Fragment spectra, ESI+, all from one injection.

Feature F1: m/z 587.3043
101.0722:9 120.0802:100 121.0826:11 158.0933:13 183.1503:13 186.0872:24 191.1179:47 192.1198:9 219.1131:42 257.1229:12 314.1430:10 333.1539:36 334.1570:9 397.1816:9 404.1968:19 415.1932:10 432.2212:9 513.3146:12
Ion formula probably C25H43N6O10+. Another ion of the same compound would help confirm this. tR 3.3 min.
Annotated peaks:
513.3146: C24H43N5O7+•
415.1932: C16H27N6O7+
404.1968: C12H30N5O10+
333.1539: C15H25O8+
257.1229: C9H21O8+
219.1131: C12H15N2O2+
191.1179: C11H15N2O+
186.0872: C7H12N3O3+
158.0933: C6H12N3O2+
120.0802: C8H10N+

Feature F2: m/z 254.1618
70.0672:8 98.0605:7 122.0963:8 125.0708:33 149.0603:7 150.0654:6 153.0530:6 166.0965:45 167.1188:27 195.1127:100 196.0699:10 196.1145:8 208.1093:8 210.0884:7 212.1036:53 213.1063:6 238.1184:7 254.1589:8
[M+H]+ of C11H19N5O2; a weak lead is Verpacamide A, NC(N)=NCCCC1NC(=O)C2CCCN2C1=O or something close to it. This scan alone may not settle the call. tR 0.5 min.
Structure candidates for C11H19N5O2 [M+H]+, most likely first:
Verpacamide A, NC(N)=NCCCC1NC(=O)C2CCCN2C1=O 57%
not listed 43%
Annotated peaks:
254.1589: precursor
195.1127: C10H15N2O2+ (loss of CH5N3)
167.1188: C9H15N2O+ (loss of C2H5N3O)
166.0965: C8H12N3O+ (loss of C3H8N2O)
150.0654: C7H8N3O+
125.0708: C6H9N2O+
122.0963: C8H12N+
98.0605: C5H8NO+

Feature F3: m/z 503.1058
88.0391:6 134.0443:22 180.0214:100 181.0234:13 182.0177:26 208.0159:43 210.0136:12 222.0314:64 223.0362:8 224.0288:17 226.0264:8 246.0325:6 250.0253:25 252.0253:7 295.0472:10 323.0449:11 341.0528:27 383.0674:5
Ion formula probably C20H24ClN2O11+. tR 1.8 min.
Annotated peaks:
341.0528: C14H14ClN2O6+
295.0472: C13H12ClN2O4+
246.0325: C13H9ClNO2+
226.0264: C10H9ClNO3+
222.0314: C11H9ClNO2+
208.0159: C10H7ClNO2+
180.0214: C9H7ClNO+
134.0443: C4H8NO4+
88.0391: C3H6NO2+

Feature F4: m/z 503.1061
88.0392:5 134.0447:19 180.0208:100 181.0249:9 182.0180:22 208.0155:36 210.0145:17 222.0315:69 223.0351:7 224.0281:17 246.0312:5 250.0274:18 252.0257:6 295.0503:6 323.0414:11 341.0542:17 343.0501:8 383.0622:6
Ion formula probably C20H24ClN2O11+. tR 2.9 min.
Annotated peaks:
383.0622: C16H15O11+
341.0542: C14H14ClN2O6+
250.0274: C12H9ClNO3+
246.0312: C13H9ClNO2+
222.0315: C11H9ClNO2+
208.0155: C10H7ClNO2+
180.0208: C9H7ClNO+
134.0447: C4H8NO4+
88.0392: C3H6NO2+

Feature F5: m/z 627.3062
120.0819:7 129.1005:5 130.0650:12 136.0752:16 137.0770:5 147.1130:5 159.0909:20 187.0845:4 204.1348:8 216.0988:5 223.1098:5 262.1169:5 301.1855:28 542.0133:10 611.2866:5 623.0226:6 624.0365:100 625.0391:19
Fragments with one fitting formula: 147.1130 C6H15N2O2+, 130.0650 C9H8N+. tR 4.2 min.

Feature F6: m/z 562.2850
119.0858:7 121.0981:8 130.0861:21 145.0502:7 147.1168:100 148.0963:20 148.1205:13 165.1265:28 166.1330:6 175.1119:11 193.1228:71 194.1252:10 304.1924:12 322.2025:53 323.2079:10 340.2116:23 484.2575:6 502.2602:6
Ion formula probably C26H44NO12+. tR 3.6 min.
Annotated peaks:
340.2116: C18H30NO5+
322.2025: C18H28NO4+
193.1228: C12H17O2+
175.1119: C12H15O+
165.1265: C11H17O+
148.0963: C6H14NO3+
147.1168: C11H15+
145.0502: C6H9O4+
130.0861: C6H12NO2+
119.0858: C9H11+

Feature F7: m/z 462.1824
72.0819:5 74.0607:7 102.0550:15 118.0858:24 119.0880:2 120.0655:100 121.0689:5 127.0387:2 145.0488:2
Fragments with one fitting formula: 120.0655 C4H10NO3+, 118.0858 C5H12NO2+, 102.0550 C4H8NO2+, 74.0607 C3H8NO+. Formula candidates: C16H32NO14+ (score 0.80, explains 81%). tR 0.3 min.

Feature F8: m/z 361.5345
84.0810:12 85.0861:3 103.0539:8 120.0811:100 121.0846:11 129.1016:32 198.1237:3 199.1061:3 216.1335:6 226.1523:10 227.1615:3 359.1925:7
Fragments with one fitting formula: 120.0811 C8H10N+, 103.0539 C8H7+, 84.0810 C5H10N+. Commonly read as 120.0811 (phenylalanine immonium), though other structures fit. tR 3.4 min.

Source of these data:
Source given for the study: food metagenome
Mass spectrometer: maXis
Study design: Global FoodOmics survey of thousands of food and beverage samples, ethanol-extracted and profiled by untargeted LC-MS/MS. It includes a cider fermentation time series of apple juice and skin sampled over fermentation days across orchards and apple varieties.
Material: food
Extract: ethanol-water
Method: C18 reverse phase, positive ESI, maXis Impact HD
Project: GFOP - Food - Plate1-26;28
